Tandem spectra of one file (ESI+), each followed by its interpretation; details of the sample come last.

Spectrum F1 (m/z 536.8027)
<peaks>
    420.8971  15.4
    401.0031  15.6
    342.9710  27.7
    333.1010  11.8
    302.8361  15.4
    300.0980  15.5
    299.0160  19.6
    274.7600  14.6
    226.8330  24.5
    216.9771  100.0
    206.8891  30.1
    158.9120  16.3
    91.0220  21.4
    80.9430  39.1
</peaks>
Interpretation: Reads as inorganic or metal-containing ion. Confidence 0.65. RT 8.4 min.

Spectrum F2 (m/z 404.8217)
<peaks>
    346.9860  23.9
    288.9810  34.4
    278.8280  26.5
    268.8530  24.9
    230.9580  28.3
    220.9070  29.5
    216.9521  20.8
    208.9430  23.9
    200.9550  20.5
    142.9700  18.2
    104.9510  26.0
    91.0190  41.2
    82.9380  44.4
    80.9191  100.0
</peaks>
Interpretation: Reads as inorganic or metal-containing ion. Confidence 0.65. RT 8.4 min.

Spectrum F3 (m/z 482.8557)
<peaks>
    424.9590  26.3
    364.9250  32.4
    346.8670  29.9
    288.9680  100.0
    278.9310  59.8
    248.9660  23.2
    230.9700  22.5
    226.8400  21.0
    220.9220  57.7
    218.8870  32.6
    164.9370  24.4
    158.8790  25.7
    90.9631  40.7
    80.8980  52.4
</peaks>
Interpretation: Reads as inorganic or metal-containing ion. Confidence 0.65. RT 8.4 min.

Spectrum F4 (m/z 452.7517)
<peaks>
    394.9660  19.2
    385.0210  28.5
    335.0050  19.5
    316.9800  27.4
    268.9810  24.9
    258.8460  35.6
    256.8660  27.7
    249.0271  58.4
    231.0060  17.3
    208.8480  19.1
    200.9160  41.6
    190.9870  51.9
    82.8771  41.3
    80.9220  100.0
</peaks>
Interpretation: Reads as inorganic or metal-containing ion. Confidence 0.65. RT 8.4 min.

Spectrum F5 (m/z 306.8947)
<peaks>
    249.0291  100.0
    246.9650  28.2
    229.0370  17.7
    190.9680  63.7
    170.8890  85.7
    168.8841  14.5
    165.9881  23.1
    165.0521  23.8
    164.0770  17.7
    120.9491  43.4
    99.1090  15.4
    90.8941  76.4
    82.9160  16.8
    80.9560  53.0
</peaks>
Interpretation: Reads as inorganic or metal-containing ion. Confidence 0.65. RT 8.4 min.

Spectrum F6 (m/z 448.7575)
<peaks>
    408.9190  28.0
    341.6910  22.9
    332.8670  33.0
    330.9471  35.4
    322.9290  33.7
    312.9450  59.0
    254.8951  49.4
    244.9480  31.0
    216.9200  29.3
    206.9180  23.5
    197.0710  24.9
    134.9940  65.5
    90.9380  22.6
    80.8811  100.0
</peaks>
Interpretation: Reads as inorganic or metal-containing ion. Confidence 0.65. RT 8.4 min.

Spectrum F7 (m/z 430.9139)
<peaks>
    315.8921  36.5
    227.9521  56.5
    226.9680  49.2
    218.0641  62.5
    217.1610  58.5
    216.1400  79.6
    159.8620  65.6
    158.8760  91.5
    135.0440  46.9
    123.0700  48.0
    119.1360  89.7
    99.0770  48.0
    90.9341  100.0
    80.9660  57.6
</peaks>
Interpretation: Reads as salt cluster ion (C6H6O12Na7+). A better scan would help confirm this. Confidence 0.83. RT 8.4 min.

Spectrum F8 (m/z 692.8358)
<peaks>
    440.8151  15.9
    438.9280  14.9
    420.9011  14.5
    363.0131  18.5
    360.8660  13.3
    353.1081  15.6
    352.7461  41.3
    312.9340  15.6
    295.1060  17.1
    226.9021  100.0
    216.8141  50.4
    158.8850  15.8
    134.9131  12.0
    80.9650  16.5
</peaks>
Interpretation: Reads as inorganic or metal-containing ion. Confidence 0.65. RT 8.4 min.

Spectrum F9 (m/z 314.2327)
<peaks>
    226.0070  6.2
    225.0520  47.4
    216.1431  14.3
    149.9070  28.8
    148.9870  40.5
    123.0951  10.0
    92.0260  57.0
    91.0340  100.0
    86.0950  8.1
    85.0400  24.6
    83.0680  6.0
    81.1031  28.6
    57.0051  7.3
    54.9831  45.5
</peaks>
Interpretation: Tentative composition C17H32NO4+. A better scan would help confirm this. Much of the strong signal is not assigned to this ion. RT 8.4 min.

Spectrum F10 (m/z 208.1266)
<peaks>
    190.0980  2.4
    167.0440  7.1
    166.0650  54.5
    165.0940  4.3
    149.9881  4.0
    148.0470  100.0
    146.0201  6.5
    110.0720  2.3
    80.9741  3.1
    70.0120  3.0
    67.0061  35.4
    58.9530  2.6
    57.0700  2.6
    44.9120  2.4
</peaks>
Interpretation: No annotation. RT 8.4 min.

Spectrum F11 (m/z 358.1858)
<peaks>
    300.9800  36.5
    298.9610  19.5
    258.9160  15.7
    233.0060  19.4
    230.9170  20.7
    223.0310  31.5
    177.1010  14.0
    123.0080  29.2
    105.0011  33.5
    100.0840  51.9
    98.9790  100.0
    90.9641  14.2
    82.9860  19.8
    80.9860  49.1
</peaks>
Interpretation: The ion is C17H28NO7+. A better scan would help confirm this. Much of the strong signal is not assigned to this ion. RT 8.4 min.

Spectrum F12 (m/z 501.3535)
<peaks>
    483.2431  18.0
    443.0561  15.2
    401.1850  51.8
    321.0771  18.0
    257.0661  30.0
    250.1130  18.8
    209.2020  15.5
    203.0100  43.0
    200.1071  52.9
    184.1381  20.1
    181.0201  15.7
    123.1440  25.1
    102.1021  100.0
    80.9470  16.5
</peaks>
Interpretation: Unassigned. RT 8.4 min.

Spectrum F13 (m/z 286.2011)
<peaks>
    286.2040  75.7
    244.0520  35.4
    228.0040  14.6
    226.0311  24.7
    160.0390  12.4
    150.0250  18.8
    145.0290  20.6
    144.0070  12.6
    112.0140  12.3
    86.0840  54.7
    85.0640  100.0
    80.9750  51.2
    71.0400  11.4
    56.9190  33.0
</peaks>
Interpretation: Unassigned. RT 8.4 min.

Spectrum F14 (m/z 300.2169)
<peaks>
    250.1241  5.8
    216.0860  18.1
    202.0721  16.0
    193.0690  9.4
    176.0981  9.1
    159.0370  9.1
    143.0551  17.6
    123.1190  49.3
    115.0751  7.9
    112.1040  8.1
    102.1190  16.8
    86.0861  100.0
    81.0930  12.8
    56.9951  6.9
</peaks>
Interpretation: The ion is C16H30NO4+. A better scan would help confirm this. Much of the strong signal is not assigned to this ion. RT 8.4 min.

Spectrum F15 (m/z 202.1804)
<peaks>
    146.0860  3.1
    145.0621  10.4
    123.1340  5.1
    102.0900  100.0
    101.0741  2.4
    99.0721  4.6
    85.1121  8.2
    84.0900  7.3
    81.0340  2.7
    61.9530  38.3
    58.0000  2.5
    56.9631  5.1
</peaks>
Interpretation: The ion is C11H24NO2+. A better scan would help confirm this. RT 8.4 min.

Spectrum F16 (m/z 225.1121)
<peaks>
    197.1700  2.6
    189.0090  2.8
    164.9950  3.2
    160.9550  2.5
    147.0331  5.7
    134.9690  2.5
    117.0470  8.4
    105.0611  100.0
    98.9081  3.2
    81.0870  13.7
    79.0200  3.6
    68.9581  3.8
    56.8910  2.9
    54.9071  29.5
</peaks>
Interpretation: The ion is C12H17O4+. A better scan would help confirm this. Much of the strong signal is not assigned to this ion. RT 8.4 min.

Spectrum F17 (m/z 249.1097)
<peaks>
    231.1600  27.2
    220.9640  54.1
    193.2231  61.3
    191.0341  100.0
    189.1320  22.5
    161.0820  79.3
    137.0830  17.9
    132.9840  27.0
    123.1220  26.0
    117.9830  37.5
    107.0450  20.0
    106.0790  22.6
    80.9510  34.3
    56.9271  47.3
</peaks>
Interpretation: Tentative composition C12H18NaO4+. A better scan would help confirm this. RT 8.4 min.

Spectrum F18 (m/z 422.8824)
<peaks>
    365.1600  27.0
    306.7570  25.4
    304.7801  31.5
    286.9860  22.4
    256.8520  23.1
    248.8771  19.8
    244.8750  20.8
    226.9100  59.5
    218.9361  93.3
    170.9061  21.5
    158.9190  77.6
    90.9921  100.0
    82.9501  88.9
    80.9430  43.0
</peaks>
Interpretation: Reads as inorganic or metal-containing ion. Confidence 0.65. RT 8.4 min.

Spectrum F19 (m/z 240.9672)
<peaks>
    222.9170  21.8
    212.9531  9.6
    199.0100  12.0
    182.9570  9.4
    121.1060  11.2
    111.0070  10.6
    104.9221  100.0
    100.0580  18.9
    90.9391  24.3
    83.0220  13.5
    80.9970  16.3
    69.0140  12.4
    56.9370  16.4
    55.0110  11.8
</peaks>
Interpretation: Reads as salt cluster ion (C4H3O4F3Na3+). A better scan would help confirm this. Confidence 0.95. RT 8.4 min.

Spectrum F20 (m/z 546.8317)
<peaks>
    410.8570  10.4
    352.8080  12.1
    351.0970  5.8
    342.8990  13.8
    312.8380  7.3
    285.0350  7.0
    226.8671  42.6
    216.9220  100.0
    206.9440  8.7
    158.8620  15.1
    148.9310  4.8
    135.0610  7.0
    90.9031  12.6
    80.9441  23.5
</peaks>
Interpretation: Reads as inorganic or metal-containing ion. Confidence 0.65. RT 8.4 min.

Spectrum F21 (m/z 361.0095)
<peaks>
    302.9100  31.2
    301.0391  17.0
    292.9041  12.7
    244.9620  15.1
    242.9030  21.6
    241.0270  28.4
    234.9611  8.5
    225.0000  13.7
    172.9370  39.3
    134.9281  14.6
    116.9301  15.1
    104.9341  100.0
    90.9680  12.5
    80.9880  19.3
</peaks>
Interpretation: Reads as inorganic or metal-containing ion. A better scan would help confirm this. Confidence 0.78. RT 8.4 min.

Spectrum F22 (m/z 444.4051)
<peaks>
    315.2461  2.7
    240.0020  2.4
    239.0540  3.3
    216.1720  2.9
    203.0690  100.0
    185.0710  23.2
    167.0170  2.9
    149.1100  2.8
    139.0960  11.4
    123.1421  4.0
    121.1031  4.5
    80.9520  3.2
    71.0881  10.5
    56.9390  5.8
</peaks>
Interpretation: Tentative composition C26H54NO4+. RT 8.4 min.

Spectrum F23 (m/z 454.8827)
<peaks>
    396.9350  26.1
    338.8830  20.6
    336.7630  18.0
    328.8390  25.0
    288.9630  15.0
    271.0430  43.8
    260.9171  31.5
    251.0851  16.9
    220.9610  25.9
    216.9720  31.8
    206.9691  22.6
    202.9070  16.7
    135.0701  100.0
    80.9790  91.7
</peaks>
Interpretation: Reads as inorganic or metal-containing ion. Confidence 0.65. RT 8.4 min.

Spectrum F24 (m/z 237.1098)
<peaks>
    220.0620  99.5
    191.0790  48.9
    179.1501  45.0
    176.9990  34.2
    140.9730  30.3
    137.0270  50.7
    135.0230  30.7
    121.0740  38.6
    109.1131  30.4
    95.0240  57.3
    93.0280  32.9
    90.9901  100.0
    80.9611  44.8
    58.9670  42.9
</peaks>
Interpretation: Unknown. RT 8.4 min.

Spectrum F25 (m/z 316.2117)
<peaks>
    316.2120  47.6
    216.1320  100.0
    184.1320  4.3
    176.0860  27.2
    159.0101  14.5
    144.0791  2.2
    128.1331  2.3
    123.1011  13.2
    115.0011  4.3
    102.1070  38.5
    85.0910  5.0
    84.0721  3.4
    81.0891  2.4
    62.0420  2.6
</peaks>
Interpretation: The ion is C16H30NO5+. A better scan would help confirm this. Much of the strong signal is not assigned to this ion. RT 8.5 min.

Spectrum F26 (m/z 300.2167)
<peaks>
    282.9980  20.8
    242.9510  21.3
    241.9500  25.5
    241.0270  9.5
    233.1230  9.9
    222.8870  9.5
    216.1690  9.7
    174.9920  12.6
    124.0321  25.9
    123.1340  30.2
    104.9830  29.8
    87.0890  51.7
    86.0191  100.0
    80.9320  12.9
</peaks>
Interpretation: Tentative composition C16H30NO4+. A better scan would help confirm this. Much of the strong signal is not assigned to this ion. RT 8.5 min.

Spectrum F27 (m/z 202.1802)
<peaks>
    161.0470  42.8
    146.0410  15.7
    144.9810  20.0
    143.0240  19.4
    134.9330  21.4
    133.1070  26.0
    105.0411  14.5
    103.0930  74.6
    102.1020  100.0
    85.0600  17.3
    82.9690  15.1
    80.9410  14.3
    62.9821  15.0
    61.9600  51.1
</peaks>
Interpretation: Tentative composition C11H24NO2+. Much of the strong signal is not assigned to this ion. RT 8.5 min.

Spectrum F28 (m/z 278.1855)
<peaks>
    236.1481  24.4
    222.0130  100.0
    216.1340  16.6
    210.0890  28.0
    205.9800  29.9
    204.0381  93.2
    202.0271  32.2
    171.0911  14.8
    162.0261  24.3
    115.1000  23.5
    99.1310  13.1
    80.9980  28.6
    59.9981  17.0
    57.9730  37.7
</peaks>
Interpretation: Unassigned. RT 8.5 min.

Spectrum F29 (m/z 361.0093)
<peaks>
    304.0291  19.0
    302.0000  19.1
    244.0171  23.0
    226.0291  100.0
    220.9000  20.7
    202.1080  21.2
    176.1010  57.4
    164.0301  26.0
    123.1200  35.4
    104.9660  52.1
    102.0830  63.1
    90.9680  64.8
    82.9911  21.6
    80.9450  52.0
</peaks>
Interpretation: Reads as inorganic or metal-containing ion. A better scan would help confirm this. Confidence 0.78. RT 8.5 min.

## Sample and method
Source: Homo sapiens
Mass spectrometer: Orbitrap Eclipse
Run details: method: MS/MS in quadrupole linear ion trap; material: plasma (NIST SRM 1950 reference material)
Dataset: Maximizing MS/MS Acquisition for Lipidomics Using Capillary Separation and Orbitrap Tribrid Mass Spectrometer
